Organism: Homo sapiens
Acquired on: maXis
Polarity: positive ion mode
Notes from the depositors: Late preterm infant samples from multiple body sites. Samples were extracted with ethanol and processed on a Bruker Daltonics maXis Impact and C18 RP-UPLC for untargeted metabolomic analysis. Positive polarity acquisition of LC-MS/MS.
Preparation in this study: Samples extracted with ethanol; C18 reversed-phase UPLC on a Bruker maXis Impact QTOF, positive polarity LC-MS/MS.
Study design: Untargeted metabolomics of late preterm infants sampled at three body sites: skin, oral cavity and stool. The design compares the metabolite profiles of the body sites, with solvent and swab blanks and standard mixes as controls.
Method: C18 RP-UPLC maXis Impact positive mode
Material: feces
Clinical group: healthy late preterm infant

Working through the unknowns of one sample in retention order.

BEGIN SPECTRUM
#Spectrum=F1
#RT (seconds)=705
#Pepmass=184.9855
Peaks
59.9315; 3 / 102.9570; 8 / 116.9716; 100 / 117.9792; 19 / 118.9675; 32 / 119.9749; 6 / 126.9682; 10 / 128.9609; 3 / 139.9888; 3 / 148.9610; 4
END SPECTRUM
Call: Reads as inorganic or metal-containing ion.

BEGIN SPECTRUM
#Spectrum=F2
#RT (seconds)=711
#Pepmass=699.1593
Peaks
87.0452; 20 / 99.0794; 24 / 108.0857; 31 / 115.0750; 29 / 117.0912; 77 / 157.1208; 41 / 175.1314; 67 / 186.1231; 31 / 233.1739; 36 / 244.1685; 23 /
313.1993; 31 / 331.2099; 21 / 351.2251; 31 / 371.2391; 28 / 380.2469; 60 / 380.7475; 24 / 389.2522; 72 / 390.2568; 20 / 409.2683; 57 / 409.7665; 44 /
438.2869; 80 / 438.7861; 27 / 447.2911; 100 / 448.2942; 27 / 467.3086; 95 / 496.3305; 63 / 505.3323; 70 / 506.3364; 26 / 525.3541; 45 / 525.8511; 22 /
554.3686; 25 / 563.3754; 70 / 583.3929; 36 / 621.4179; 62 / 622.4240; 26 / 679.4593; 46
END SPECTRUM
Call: Fragments with one fitting formula: 87.0452 C4H7O2+.

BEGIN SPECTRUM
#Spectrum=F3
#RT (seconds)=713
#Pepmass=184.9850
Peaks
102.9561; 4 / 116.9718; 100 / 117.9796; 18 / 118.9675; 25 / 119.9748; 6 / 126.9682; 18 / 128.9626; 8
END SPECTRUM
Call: Reads as inorganic or metal-containing ion.

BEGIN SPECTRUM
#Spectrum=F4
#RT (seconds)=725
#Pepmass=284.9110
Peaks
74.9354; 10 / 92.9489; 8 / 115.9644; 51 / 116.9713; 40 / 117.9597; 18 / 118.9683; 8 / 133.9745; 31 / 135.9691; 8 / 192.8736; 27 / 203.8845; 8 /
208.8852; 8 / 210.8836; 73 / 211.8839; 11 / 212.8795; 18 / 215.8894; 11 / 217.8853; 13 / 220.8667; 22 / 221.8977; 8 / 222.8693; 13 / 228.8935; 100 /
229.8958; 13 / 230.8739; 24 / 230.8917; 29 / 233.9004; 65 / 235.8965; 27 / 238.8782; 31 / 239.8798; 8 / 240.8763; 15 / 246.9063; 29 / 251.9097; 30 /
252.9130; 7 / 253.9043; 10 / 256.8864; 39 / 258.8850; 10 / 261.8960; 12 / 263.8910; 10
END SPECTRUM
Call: Reads as inorganic or metal-containing ion.

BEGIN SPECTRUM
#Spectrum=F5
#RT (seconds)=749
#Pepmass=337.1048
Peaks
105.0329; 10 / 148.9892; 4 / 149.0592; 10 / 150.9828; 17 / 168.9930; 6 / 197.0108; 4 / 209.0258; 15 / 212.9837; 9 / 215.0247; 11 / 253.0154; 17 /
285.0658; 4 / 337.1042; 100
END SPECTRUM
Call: Tentative composition C18H18NaO5+. This scan alone may not settle the call.
